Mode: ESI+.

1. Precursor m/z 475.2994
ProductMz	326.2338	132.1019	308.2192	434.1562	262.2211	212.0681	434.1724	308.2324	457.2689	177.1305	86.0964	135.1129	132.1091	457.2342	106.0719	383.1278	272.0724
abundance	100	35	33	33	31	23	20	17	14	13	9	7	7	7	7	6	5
ann	C18H32NO4+	C6H14NO2+	-	-	-	C10H12O5+•	-	-	C23H39NO8+•	-	C5H12N+	C5H15N2O2+	-	-	-	-	-
Result: Best ion formula, uncertain: C23H43N2O8+. (p = 0.68). RT = 19.3 min

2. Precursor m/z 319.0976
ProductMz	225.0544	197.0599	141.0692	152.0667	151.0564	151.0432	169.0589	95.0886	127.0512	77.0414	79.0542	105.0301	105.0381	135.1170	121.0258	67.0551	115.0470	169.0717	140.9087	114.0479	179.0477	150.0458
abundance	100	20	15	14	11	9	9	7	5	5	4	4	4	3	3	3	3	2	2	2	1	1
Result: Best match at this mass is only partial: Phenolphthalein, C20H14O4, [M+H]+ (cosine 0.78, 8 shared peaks). RT = 19.3 min

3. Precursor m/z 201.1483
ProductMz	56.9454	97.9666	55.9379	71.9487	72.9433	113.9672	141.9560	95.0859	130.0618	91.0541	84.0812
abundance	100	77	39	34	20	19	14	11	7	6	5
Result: Likely inorganic or metal-containing ion. (p = 0.80). RT = 19.4 min

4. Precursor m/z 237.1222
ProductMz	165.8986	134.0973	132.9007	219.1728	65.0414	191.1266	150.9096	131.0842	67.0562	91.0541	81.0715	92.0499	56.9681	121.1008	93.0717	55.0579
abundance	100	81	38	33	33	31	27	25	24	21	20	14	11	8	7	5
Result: Small ions: 134.0973 C9H12N+, 121.1008 C9H13+, 92.0499 C6H6N+, 91.0541 C7H7+. RT = 19.3 min

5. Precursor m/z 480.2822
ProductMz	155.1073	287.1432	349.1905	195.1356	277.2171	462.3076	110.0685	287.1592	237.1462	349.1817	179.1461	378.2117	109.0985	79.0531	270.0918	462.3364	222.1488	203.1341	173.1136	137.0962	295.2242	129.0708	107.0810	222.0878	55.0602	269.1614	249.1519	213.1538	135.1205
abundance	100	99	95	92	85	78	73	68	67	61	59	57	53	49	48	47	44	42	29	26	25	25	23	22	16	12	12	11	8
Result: Small ions: 155.1073 C9H15O2+, 129.0708 C10H9+, 107.0810 C3H11N2O2+. RT = 19.4 min

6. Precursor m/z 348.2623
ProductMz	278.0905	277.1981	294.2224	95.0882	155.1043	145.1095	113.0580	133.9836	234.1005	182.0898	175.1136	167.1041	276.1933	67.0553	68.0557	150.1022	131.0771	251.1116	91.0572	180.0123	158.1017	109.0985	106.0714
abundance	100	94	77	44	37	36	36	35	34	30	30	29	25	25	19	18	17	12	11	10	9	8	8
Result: Small ions: 150.1022 C8H12N3+, 67.0553 C5H7+. RT = 19.3 min

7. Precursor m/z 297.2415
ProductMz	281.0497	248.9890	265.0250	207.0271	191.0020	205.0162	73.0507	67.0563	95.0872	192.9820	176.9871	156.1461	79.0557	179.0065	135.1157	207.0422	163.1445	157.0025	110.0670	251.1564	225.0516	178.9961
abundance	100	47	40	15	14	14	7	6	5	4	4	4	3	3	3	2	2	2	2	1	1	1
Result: Likely siloxane background ion. (p = 0.95). RT = 19.3 min

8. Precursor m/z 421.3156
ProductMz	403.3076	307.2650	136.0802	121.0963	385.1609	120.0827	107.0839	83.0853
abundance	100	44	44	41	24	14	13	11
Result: Losses from the precursor: H2O to 403.3076. Small ions: 121.0963 C4H13N2O2+, 83.0853 C6H11+. RT = 19.3 min

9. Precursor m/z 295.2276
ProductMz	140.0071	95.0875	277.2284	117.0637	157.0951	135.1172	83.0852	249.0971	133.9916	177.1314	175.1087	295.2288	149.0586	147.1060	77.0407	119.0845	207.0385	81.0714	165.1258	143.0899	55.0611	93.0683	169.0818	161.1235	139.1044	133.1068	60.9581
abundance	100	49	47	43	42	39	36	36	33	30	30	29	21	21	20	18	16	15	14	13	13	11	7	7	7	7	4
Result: Best ion formula, uncertain: C18H31O3+. A better scan would help confirm this. Much of the strong signal is not assigned to this ion. RT = 19.3 min

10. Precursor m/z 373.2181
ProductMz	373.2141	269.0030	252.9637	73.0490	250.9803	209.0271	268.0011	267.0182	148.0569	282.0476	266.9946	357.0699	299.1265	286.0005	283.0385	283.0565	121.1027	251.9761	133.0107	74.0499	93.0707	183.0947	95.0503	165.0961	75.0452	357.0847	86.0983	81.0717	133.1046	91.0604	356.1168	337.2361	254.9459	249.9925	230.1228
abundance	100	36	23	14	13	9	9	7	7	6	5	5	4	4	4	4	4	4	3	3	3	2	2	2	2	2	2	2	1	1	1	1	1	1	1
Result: Small ions: 95.0503 C6H7O+, 93.0707 C7H9+, 75.0452 C3H7O2+. RT = 19.4 min

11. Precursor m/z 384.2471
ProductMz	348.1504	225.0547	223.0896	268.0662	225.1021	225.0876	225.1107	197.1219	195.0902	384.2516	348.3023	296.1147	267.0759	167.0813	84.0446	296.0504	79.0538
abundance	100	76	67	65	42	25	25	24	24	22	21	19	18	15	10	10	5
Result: Small ions: 84.0446 C4H6NO+, 79.0538 C6H7+. RT = 19.3 min

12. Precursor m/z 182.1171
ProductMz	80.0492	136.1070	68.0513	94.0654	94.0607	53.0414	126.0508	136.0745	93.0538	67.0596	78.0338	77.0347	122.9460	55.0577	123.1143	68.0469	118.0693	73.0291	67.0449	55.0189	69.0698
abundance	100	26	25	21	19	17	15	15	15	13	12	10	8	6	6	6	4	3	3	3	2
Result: Ion formula C10H16NO2+; adduct and structure open. May be an in-source fragment. RT = 19.4 min

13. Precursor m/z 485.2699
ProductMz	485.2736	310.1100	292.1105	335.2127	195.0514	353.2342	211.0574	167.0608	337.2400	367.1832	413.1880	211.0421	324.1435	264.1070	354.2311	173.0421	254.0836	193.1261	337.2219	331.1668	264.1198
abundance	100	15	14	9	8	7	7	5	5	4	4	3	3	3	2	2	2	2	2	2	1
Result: Ion formula C23H42NaO9+; adduct and structure open. This ion alone may not settle the call. RT = 19.4 min

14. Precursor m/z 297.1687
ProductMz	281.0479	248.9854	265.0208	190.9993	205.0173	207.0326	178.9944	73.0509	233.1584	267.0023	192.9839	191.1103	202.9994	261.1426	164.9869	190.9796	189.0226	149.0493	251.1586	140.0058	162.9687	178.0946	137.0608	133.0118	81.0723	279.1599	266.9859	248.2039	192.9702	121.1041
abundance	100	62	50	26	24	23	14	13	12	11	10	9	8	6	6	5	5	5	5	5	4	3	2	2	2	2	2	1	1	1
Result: Likely siloxane background ion. (p = 0.95). RT = 19.3 min

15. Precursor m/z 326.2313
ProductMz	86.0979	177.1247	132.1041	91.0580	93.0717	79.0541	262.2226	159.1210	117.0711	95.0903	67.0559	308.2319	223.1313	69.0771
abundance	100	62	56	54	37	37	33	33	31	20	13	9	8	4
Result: Best ion formula, uncertain: C18H32NO4+. The call may need more than this one scan. Much of the strong signal is not assigned to this ion. RT = 19.3 min

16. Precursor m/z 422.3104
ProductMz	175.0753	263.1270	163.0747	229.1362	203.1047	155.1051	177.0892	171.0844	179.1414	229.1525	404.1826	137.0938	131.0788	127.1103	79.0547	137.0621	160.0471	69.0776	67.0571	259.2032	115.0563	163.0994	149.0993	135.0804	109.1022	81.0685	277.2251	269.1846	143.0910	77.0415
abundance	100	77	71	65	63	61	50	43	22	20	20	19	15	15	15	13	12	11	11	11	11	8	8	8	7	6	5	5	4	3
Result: Small ions: 109.1022 C8H13+, 79.0547 C6H7+. RT = 19.3 min

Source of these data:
Source given for the study: vinegar
Mass spectrometer: Agilent 5977B,  TripleTOF5600
Sample metadata: material: commercial vinegar
Study: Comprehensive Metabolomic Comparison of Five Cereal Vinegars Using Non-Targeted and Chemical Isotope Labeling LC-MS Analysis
Keywords: GC-MS, LC-MS
